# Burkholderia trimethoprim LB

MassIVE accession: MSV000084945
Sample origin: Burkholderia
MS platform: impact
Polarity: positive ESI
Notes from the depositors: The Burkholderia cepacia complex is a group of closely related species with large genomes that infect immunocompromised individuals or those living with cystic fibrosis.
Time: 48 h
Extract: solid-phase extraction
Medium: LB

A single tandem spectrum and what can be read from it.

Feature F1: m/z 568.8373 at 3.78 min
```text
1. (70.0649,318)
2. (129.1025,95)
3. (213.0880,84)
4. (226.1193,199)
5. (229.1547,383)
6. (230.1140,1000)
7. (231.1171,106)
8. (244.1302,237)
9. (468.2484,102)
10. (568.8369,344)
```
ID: By mass alone: 129.1025 C6H13N2O+, 70.0649 C4H8N+. Often a marker: 70.0649 (proline immonium); isomers are possible. No confident formula. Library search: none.
